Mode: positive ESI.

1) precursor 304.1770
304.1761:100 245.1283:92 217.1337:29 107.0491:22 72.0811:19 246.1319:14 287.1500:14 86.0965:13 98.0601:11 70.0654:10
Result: [M+H]+ of C15H21N5O2; probably N=C(N)NCCCC1NC(=O)C(Cc2ccccc2)NC1=O or a near isomer. Likely class: Carboxylic acids and derivatives. Observed at 1.3 min.
Assigned peaks: 70.0654 = C4H8N+; 72.0811 = C4H10N+; 86.0965 = C5H12N+; 98.0601 = C5H8NO+; 107.0491 = C7H7O+ (loss of C8H15N5O); 217.1337 = C13H17N2O+ (loss of C2H5N3O); 245.1283 = C14H17N2O2+ (loss of CH5N3); 287.1500 = C15H19N4O2+ (loss of NH3); 304.1761 = C15H22N5O2+ (precursor)
Chance of each structure for C15H21N5O2 [M+H]+: 0.73 N=C(N)NCCCC1NC(=O)C(Cc2ccccc2)NC1=O; 0.27 not listed

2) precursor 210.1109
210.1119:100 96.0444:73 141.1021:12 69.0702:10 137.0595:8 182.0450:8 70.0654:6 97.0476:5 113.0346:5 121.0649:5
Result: Likely formula C11H15NO3 ([M+H]+, ion C11H16NO3+). Observed at 1.3 min.
Assigned peaks: 69.0702 = C5H9+ (loss of C6H7NO3); 70.0654 = C4H8N+ (loss of C7H8O3); 96.0444 = C5H6NO+ (loss of C6H10O2); 121.0649 = C8H9O+ (loss of C3H7NO2); 137.0595 = C8H9O2+ (loss of C3H7NO); 210.1119 = C11H16NO3+ (precursor)

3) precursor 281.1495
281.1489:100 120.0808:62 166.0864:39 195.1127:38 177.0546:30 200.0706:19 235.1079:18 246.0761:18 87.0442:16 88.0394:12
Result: Tentative composition C14H21N2O4+. Observed at 1.3 min.
Assigned peaks: 87.0442 = C4H7O2+ (loss of C10H14N2O2); 88.0394 = C3H6NO2+ (loss of C11H15NO2); 120.0808 = C8H10N+ (loss of C6H11NO4); 166.0864 = C9H12NO2+ (loss of C5H9NO2); 177.0546 = C10H9O3+ (loss of C4H12N2O); 195.1127 = C10H15N2O2+ (loss of C4H6O2); 200.0706 = C12H10NO2+ (loss of C2H11NO2); 235.1079 = C12H15N2O3+ (loss of C2H6O); 281.1489 = C14H21N2O4+ (precursor)

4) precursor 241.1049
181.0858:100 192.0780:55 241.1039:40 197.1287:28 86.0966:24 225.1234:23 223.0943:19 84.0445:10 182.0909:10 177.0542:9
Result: Precursor loses H2O to 223.0943. Small ions: 86.0966 C5H12N+, 84.0445 C4H6NO+. Often a marker: 86.0966 (leucine or isoleucine immonium); isomers are possible. Observed at 1.3 min.

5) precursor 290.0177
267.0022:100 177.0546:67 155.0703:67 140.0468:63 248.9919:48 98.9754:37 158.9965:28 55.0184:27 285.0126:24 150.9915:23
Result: Likely calcium adduct ion: CaC8H12NO8+. Observed at 1.3 min.

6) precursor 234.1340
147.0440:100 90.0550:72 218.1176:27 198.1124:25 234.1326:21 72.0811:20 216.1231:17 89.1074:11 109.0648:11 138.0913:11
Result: Likely formula C10H19NO5 ([M+H]+, ion C10H20NO5+). Observed at 1.3 min.
Assigned peaks: 72.0811 = C4H10N+ (loss of C6H10O5); 90.0550 = C3H8NO2+ (loss of C7H12O3); 109.0648 = C7H9O+ (loss of C3H11NO4); 138.0913 = C8H12NO+ (loss of C2H8O4); 198.1124 = C10H16NO3+ (loss of 2 H2O); 216.1231 = C10H18NO4+ (loss of H2O); 234.1326 = C10H20NO5+ (precursor)
Chance of each structure for C10H19NO5 [M+H]+: 0.48 CC(O)C(C)(C)C(O)C(=O)NCCC(=O)O; 0.52 not listed

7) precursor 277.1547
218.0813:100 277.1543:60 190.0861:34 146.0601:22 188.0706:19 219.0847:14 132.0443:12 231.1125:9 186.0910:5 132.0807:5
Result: Tentative composition C15H21N2O3+. Observed at 1.3 min.
Assigned peaks: 132.0443 = C8H6NO+ (loss of C7H15NO2); 132.0807 = C9H10N+ (loss of C6H11NO3); 146.0601 = C9H8NO+ (loss of C6H13NO2); 186.0910 = C12H12NO+ (loss of C3H9NO2); 188.0706 = C11H10NO2+ (loss of C4H11NO); 190.0861 = C11H12NO2+ (loss of C4H9NO); 218.0813 = C12H12NO3+ (loss of C3H9N); 231.1125 = C13H15N2O2+ (loss of C2H6O); 277.1543 = C15H21N2O3+ (precursor)

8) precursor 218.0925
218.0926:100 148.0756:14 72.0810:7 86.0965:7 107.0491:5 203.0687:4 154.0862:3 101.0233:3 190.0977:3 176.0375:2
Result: [M+H]+ of C11H11N3O2; best candidate, uncertain: CN1C(=N)NC(=O)C1=Cc1ccc(O)cc1. Likely class: Carboxylic acids and derivatives. Observed at 1.3 min.
Assigned peaks: 107.0491 = C7H7O+ (loss of C4H5N3O); 148.0756 = C9H10NO+ (loss of C2H2N2O); 190.0977 = C10H12N3O+ (loss of CO); 203.0687 = C10H9N3O2+•; 218.0926 = C11H12N3O2+ (precursor)
Chance of each structure for C11H11N3O2 [M+H]+: 0.51 CN1C(=N)NC(=O)C1=Cc1ccc(O)cc1; 0.49 not listed

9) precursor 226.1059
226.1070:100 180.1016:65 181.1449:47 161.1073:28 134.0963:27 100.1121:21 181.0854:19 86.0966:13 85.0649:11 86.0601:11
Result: Likely formula C11H15NO4 ([M+H]+, ion C11H16NO4+). Observed at 1.3 min.
Assigned peaks: 85.0649 = C5H9O+ (loss of C6H7NO3); 86.0601 = C4H8NO+ (loss of C7H8O3); 86.0966 = C5H12N+ (loss of C6H4O4); 134.0963 = C9H12N+ (loss of C2H4O4); 180.1016 = C10H14NO2+ (loss of CH2O2); 181.0854 = C10H13O3+ (loss of CH3NO); 226.1070 = C11H16NO4+ (precursor)

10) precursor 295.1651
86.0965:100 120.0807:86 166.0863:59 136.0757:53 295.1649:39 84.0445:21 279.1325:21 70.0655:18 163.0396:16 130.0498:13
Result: [M+H]+ of C15H22N2O4; probably H-Tyr-Leu-OH, CC(C)CC(NC(=O)C(N)Cc1ccc(O)cc1)C(=O)O or a near isomer. Likely class: Carboxylic acids and derivatives. Observed at 1.4 min.
Assigned peaks: 70.0655 = C4H8N+; 84.0445 = C4H6NO+; 86.0965 = C5H12N+; 120.0807 = C8H10N+ (loss of C7H13NO4); 130.0498 = C5H8NO3+ (loss of C10H15NO); 136.0757 = C8H10NO+ (loss of C7H13NO3); 163.0396 = C9H7O3+ (loss of C6H16N2O); 166.0863 = C9H12NO2+ (loss of C6H11NO2); 279.1325 = C14H19N2O4+ (loss of CH4); 295.1649 = C15H23N2O4+ (precursor)

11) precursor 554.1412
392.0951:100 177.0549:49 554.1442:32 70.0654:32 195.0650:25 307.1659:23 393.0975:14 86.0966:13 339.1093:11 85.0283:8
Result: Small ions: 86.0966 C5H12N+, 85.0283 C4H5O2+, 70.0654 C4H8N+. Often a marker: 70.0654 (proline immonium); isomers are possible. Observed at 1.4 min.

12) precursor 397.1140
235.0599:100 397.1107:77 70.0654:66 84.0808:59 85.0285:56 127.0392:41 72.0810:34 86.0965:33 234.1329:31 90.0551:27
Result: Tentative formulas, best first: C19H17N4O6+ 0.17. Precursor loses C6H10O5 to 235.0599. Small ions: 90.0551 C3H8NO2+, 86.0965 C5H12N+, 85.0285 C4H5O2+, 84.0808 C5H10N+, 72.0810 C4H10N+, 70.0654 C4H8N+. Often a marker: 86.0965 (leucine or isoleucine immonium), 84.0808 (lysine or pipecolate immonium), 70.0654 (proline immonium); isomers are possible. Observed at 1.4 min.

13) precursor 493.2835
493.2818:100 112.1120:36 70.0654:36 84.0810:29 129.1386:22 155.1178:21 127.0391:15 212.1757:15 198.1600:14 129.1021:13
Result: Small ions: 129.1386 C7H17N2+, 112.1120 C7H14N+, 84.0810 C5H10N+, 70.0654 C4H8N+. Often a marker: 84.0810 (lysine or pipecolate immonium), 70.0654 (proline immonium); isomers are possible. Observed at 1.4 min.

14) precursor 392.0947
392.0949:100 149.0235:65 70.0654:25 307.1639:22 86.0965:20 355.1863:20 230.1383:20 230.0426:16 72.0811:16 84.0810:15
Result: Likely formula C16H19NO9 ([M+Na]+, ion C16H19NNaO9+). Another ion of the same compound would help confirm this. Observed at 1.4 min.
Assigned peaks: 70.0654 = C4H8N+; 72.0811 = C4H10N+; 84.0810 = C5H10N+; 86.0965 = C5H12N+; 149.0235 = C8H5O3+; 230.0426 = C10H9NNaO4+ (loss of C6H10O5); 392.0949 = C16H19NNaO9+ (precursor)

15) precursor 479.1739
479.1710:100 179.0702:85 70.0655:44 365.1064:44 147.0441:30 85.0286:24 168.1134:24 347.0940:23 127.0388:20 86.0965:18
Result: Small ions: 86.0965 C5H12N+, 85.0286 C4H5O2+, 70.0655 C4H8N+. Often a marker: 86.0965 (leucine or isoleucine immonium), 70.0655 (proline immonium); isomers are possible. Observed at 1.4 min.

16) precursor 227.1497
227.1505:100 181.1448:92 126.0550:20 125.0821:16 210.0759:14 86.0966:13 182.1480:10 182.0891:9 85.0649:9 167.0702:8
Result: Tentative composition C10H19N4O2+. Observed at 1.4 min.
Assigned peaks: 85.0649 = C5H9O+ (loss of C5H10N4O); 86.0966 = C5H12N+ (loss of C5H7N3O2); 125.0821 = C5H9N4+ (loss of C5H10O2); 126.0550 = C6H8NO2+ (loss of C4H11N3); 181.1448 = C9H17N4+ (loss of CH2O2); 227.1505 = C10H19N4O2+ (precursor)

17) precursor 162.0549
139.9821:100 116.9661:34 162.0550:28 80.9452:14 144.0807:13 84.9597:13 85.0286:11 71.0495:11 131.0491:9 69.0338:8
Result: Tentative composition C9H8NO2+. Possibly formed in the source. Some main peaks are unassigned, so the spectrum may be mixed. Observed at 1.4 min.

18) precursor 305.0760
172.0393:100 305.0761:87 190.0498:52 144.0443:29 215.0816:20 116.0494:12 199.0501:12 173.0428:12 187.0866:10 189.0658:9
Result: Tentatively 2-(2-oxo-1,2-dihydroquinoline-4-carboxamido)succinic acid, O=C(O)CC(NC(=O)c1cc(O)nc2ccccc12)C(=O)O or a related isomer (C14H12N2O6, [M+H]+). Likely class: Carboxylic acids and derivatives. Observed at 1.4 min.
Assigned peaks: 116.0494 = C8H6N+ (loss of C6H7NO6); 144.0443 = C9H6NO+ (loss of C5H7NO5); 172.0393 = C10H6NO2+ (loss of C4H7NO4); 187.0866 = C11H11N2O+ (loss of C3H2O5); 189.0658 = C10H9N2O2+ (loss of C4H4O4); 190.0498 = C10H8NO3+ (loss of C4H5NO3); 199.0501 = C11H7N2O2+ (loss of C3H6O4); 215.0816 = C12H11N2O2+ (loss of C2H2O4); 305.0761 = C14H13N2O6+ (precursor)
Chance of each structure for C14H12N2O6 [M+H]+: 0.30 2-(2-oxo-1,2-dihydroquinoline-4-carboxamido)succinic acid, O=C(O)CC(NC(=O)c1cc(O)nc2ccccc12)C(=O)O; 0.70 not listed

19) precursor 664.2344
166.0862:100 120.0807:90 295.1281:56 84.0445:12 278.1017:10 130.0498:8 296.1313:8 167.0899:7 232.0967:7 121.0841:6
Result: Likely formula C29H35N7O10 ([M+Na]+, ion C29H35N7NaO10+). Likely class: Polypeptides. Another ion of the same compound would help confirm this. Observed at 1.4 min.
Assigned peaks: 84.0445 = C4H6NO+; 120.0807 = C8H10N+; 130.0498 = C5H8NO3+; 166.0862 = C9H12NO2+; 232.0967 = C13H14NO3+

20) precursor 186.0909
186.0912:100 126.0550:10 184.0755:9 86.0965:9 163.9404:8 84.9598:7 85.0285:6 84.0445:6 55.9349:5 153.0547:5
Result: Small ions: 84.0445 C4H6NO+. Often a marker: 84.0445 (glutamate or glutamine fragment); isomers are possible. Observed at 1.4 min.

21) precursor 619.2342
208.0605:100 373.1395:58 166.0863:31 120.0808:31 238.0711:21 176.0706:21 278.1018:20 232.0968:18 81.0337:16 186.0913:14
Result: Likely formula C26H38N2O15 ([M+H]+, ion C26H39N2O15+). Observed at 1.5 min.
Assigned peaks: 81.0337 = C5H5O+; 120.0808 = C8H10N+; 166.0863 = C9H12NO2+; 176.0706 = C10H10NO2+; 186.0913 = C12H12NO+; 208.0605 = C10H10NO4+; 232.0968 = C13H14NO3+; 238.0711 = C11H12NO5+; 278.1018 = C14H16NO5+

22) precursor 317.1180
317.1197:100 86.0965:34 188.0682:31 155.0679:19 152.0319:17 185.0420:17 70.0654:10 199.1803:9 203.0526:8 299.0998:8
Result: Small ions: 86.0965 C5H12N+, 70.0654 C4H8N+. Often a marker: 86.0965 (leucine or isoleucine immonium), 70.0654 (proline immonium); isomers are possible. Observed at 1.5 min.

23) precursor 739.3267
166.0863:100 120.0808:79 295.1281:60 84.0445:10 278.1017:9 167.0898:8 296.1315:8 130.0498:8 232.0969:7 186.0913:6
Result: Tentative formulas, best first: C27H55N4O17S+ 0.87. Assuming C27H55N4O17S+: peaks explained: 278.1017 C14H16NO5+, 232.0969 C13H14NO3+, 186.0913 C12H12NO+, 166.0863 C9H12NO2+, 130.0498 C5H8NO3+, 120.0808 C8H10N+, 84.0445 C4H6NO+. Observed at 1.5 min.

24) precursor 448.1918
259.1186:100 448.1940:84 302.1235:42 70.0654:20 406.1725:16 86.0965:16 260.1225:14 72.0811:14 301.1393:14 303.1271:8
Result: Likely formula C19H25N7O6 ([M+H]+, ion C19H26N7O6+). Likely class: Carboxylic acids and derivatives. Observed at 1.5 min.
Assigned peaks: 70.0654 = C4H8N+; 72.0811 = C4H10N+; 86.0965 = C5H12N+; 302.1235 = C14H16N5O3+ (loss of C5H10N2O3); 406.1725 = C18H24N5O6+ (loss of CH2N2); 448.1940 = C19H26N7O6+ (precursor)
Chance of each structure for C19H25N7O6 [M+H]+: 0.13 NC1=NC2NCC(CNc3ccc(C(=O)NC(CCC(=O)O)C(=O)O)cc3)NC2C(=O)N1; 0.03 NC1(CNc2ccc(C(=O)NC(CCC(=O)O)C(=O)O)cc2)NC(=O)C2=C(NCCN2)N1; 0.84 not listed

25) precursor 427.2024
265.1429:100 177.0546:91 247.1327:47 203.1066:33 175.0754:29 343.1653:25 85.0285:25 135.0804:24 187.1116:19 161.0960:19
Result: Small ions: 85.0285 C4H5O2+. Observed at 1.5 min.

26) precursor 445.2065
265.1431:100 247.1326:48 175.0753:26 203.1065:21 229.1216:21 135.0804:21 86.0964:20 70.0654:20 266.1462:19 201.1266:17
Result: Precursor loses C6H12O6 to 265.1431. Small ions: 86.0964 C5H12N+, 70.0654 C4H8N+. Often a marker: 86.0964 (leucine or isoleucine immonium), 70.0654 (proline immonium); isomers are possible. Observed at 1.5 min.

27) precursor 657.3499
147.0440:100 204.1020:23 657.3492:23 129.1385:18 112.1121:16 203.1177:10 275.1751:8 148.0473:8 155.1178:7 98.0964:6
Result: Tentative composition C34H49N4O9+. Observed at 1.6 min.
Assigned peaks: 98.0964 = C6H12N+; 112.1121 = C7H14N+; 129.1385 = C7H17N2+; 147.0440 = C9H7O2+; 155.1178 = C8H15N2O+; 203.1177 = C12H15N2O+; 204.1020 = C12H14NO2+; 275.1751 = C16H23N2O2+; 657.3492 = C34H49N4O9+ (precursor)
Chance of each structure for C34H48N4O9 [M+H]+: 0.11 O=C1CC(c2ccc(O)cc2)NCCCNCCCCN(C(=O)C=Cc2ccc(OC3OC(CO)C(O)C(O)C3O)cc2)CCCN1 (in silico); 0.03 O=C1CC(c2ccc(OC3OC(CO)C(O)C(O)C3O)cc2)NCCCNCCCCN(C(=O)C=Cc2ccc(O)cc2)CCCN1 (in silico); 0.86 not listed

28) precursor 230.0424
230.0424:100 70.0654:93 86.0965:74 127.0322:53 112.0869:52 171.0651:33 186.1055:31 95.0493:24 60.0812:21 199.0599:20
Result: The ion is C10H9NNaO4+. Another ion of the same compound would help confirm this. Some main peaks are unassigned, so the spectrum may be mixed. Observed at 1.6 min.

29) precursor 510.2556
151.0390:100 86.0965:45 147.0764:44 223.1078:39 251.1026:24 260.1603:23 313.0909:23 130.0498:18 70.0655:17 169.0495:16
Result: Tentative composition C22H40NO12+. A better scan would help confirm this. Observed at 1.6 min.
Assigned peaks: 151.0390 = C8H7O3+; 169.0495 = C8H9O4+

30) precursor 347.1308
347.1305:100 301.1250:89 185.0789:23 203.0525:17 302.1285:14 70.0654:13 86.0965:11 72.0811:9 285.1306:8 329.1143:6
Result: Precursor loses CH2O2 to 301.1250, C6H10O5 to 185.0789. Small ions: 86.0965 C5H12N+, 72.0811 C4H10N+, 70.0654 C4H8N+. Often a marker: 70.0654 (proline immonium); isomers are possible. Observed at 1.6 min.

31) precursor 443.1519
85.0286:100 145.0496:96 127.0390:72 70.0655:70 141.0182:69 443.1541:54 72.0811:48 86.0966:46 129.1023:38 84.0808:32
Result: Small ions: 86.0966 C5H12N+, 85.0286 C4H5O2+, 84.0808 C5H10N+, 72.0811 C4H10N+, 70.0655 C4H8N+. Often a marker: 86.0966 (leucine or isoleucine immonium), 84.0808 (lysine or pipecolate immonium), 70.0655 (proline immonium); isomers are possible. Observed at 1.6 min.

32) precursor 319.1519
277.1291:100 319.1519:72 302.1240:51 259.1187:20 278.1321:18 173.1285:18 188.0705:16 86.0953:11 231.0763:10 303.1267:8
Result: Tentative composition C14H19N6O3+. Observed at 1.6 min.
Assigned peaks: 188.0705 = C11H10NO2+ (loss of C3H9N5O); 231.0763 = C12H11N2O3+ (loss of C2H8N4); 259.1187 = C13H15N4O2+ (loss of CH4N2O); 277.1291 = C13H17N4O3+ (loss of CH2N2); 302.1240 = C14H16N5O3+ (loss of NH3); 319.1519 = C14H19N6O3+ (precursor)

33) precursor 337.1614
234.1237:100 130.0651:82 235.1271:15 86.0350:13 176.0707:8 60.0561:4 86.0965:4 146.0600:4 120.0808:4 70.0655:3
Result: Tentative composition C14H21N6O4+. Another ion of the same compound would help confirm this. Observed at 1.6 min.
Assigned peaks: 130.0651 = C9H8N+; 176.0707 = C10H10NO2+ (loss of C4H11N5O2); 234.1237 = C12H16N3O2+ (loss of C2H5N3O2)

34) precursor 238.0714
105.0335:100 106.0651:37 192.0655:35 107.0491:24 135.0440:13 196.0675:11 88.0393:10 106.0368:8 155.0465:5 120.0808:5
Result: [M+H]+ of C11H11NO5; best candidate, uncertain: Benzoyl-aspartic acid, O=C(O)CC(NC(=O)c1ccccc1)C(=O)O. Observed at 1.6 min.
Assigned peaks: 88.0393 = C3H6NO2+ (loss of C8H6O3); 105.0335 = C7H5O+ (loss of C4H7NO4); 106.0651 = C7H8N+ (loss of C4H4O5); 107.0491 = C7H7O+ (loss of C4H5NO4); 120.0808 = C8H10N+ (loss of C3H2O5); 135.0440 = C8H7O2+ (loss of C3H5NO3); 192.0655 = C10H10NO3+ (loss of CH2O2)
Chance of each structure for C11H11NO5 [M+H]+: 0.51 Benzoyl-aspartic acid, O=C(O)CC(NC(=O)c1ccccc1)C(=O)O; 0.49 not listed

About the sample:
Organism: Mus musculus
Instrument: Q Exactive
Preparation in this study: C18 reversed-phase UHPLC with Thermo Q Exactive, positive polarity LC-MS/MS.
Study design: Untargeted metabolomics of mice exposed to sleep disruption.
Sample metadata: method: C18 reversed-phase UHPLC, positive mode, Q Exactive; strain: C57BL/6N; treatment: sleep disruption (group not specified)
Project: ONR MouseStudy
Repository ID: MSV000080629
